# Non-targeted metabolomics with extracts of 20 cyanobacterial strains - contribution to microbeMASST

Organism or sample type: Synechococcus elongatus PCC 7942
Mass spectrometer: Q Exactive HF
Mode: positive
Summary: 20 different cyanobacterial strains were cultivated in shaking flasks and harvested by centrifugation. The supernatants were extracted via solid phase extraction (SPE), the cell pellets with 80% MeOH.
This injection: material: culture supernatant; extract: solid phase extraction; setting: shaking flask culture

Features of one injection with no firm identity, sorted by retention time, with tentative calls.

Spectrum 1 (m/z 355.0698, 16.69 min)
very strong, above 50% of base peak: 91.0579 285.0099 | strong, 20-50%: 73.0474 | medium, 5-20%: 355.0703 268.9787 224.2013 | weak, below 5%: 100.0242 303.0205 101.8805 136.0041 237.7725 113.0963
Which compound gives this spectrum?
Likely siloxane background ion.

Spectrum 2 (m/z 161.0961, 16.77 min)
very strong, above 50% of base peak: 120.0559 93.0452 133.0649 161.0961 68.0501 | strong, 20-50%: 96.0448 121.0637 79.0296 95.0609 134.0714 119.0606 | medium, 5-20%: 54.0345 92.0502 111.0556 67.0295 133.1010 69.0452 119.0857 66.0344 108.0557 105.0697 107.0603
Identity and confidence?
Tentative composition C11H13O+.

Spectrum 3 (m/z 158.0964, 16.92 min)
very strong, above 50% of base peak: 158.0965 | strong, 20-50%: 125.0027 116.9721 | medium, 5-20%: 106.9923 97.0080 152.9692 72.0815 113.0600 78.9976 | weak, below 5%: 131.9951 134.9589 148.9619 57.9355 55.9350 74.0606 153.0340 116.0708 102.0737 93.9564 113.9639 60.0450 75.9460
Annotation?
Tentative composition C11H12N+. Possibly formed in the source. Some main peaks are unassigned, so the spectrum may be mixed.

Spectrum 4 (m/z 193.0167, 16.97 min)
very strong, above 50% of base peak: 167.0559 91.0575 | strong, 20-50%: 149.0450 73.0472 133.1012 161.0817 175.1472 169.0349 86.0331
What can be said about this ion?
Likely siloxane background ion.

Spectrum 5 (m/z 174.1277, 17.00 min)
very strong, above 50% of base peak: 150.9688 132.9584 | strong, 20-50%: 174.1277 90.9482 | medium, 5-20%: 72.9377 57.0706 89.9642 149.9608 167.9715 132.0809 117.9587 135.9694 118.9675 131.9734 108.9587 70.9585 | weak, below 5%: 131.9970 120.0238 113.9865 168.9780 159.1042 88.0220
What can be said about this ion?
The ion is C12H16N+. Some main peaks are unassigned, so the spectrum may be mixed.

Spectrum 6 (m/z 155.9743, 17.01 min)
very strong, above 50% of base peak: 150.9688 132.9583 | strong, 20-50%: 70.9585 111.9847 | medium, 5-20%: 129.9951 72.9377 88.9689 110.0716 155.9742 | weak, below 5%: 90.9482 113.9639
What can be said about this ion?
Likely inorganic or metal-containing ion.

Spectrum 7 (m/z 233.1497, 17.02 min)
very strong, above 50% of base peak: 74.0606 [C3H8NO+] | medium, 5-20%: 132.1020 [C6H14NO2+] 86.0969 [C5H12N+] 56.0502 [C3H6N+] 187.1443 [C9H19N2O2+] | weak, below 5%: 233.1507 [precursor] 58.0657 84.0449 129.1026 220.8193 101.0717 84.0815 59.0497 72.0813
What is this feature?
Likely formula C10H20N2O4 ([M+H]+, ion C10H21N2O4+). Class: Carboxylic acids and derivatives.
Chance of each structure for C10H20N2O4 [M+H]+: Threonylleucine, CC(C)CC(NC(=O)C(N)C(C)O)C(=O)O: 30%; Thr-Ile, CCC(C)C(NC(=O)C(N)C(C)O)C(=O)O: 10%; other: 60%

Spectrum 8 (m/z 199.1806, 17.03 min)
very strong, above 50% of base peak: 74.0970 [C4H12N+] | strong, 20-50%: 72.0814 [C4H10N+] 100.0761 [C5H10NO+] 199.1807 [precursor] | medium, 5-20%: 155.0140 83.0861 [C6H11+] 84.0812 [C5H10N+] 175.9849 69.0704 [C5H9+] 55.0548 [C4H7+] 72.0449 [C3H6NO+] | weak, below 5%: 116.9719 57.0704 60.0449 140.9512 131.9953 173.0228 84.9602 136.0755 117.1024 171.1495 107.0862
Best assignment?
Likely formula C11H22N2O ([M+H]+, ion C11H23N2O+).
Chance of each structure for C11H22N2O [M+H]+: 3-cyclohexyl-1,1-diethylurea, CCN(CC)C(=O)NC1CCCCC1: 23%; other: 77%

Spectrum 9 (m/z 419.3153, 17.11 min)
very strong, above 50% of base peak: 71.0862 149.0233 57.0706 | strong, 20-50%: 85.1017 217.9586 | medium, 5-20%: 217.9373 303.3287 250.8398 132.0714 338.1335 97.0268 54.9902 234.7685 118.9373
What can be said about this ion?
By mass alone: 149.0233 C8H5O3+, 85.1017 C6H13+, 71.0862 C5H11+. Commonly read as 149.0233 (phthalate), though other structures fit.

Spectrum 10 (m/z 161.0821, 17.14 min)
very strong, above 50% of base peak: 133.0648 | strong, 20-50%: 161.0821 [precursor] 120.0558 [C6H6N3+] 93.0453 [C5H5N2+] 68.0501 [C4H6N+] | medium, 5-20%: 121.0636 [C6H7N3+•] 96.0451 105.0702 91.0544 134.0712 [C7H8N3+] 95.0607 [C5H7N2+] 79.0296 [C4H3N2+] 119.0860 133.1013 119.0608 [C7H7N2+] 54.0346 [C3H4N+] 92.0498 [C6H6N+] | weak, below 5%: 93.0386 136.0506 88.0223 67.0298 143.0856
What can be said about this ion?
The ion is C8H9N4+.

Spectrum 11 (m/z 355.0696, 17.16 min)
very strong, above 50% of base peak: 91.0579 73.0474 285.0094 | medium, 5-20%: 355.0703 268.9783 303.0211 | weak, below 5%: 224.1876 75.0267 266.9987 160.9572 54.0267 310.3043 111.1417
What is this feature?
Likely siloxane background ion.

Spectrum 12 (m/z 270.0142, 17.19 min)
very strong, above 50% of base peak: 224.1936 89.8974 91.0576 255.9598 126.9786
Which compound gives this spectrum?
Reads as magnesium adduct ion (MgC14H7O3Na+). This scan alone may not settle the call.

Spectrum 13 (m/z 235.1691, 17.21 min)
very strong, above 50% of base peak: 235.1690 [precursor] | strong, 20-50%: 179.1062 [C11H15O2+] 57.0705 [C4H9+] | medium, 5-20%: 228.0219 212.0268 224.1937 63.0682 228.1047
What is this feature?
[M+H]+ of C15H22O2; a weak lead is 3,5-Ditert-butyl-4-hydroxybenzaldehyde, CC(C)(C)c1cc(C=O)cc(C(C)(C)C)c1O or something close to it.
Chance of each structure for C15H22O2 [M+H]+: 3,5-Ditert-butyl-4-hydroxybenzaldehyde, CC(C)(C)c1cc(C=O)cc(C(C)(C)C)c1O: 49%; 3,5-Di-tert-butylsalicylaldehyde, CC(C)(C)c1cc(C=O)c(O)c(C(C)(C)C)c1: 8%; other: 43%

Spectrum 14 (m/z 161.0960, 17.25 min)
very strong, above 50% of base peak: 133.0649 [C9H9O+] 161.0960 [precursor] | strong, 20-50%: 120.0559 | medium, 5-20%: 93.0450 119.0857 [C9H11+] 68.0500 105.0700 [C8H9+] 93.0370 91.0546 [C7H7+] 99.9532 133.1014 [C10H13+] 96.0447 121.0636 | weak, below 5%: 83.9829 95.0605 119.0602 75.0265 54.0346 118.0420 143.0858 88.0220 79.0295
Which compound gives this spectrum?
The ion is C11H13O+. This scan alone may not settle the call.

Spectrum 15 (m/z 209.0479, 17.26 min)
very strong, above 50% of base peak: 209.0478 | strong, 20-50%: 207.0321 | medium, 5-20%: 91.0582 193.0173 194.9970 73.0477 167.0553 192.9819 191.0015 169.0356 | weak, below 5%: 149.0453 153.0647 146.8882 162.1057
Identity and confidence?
Likely siloxane background ion.
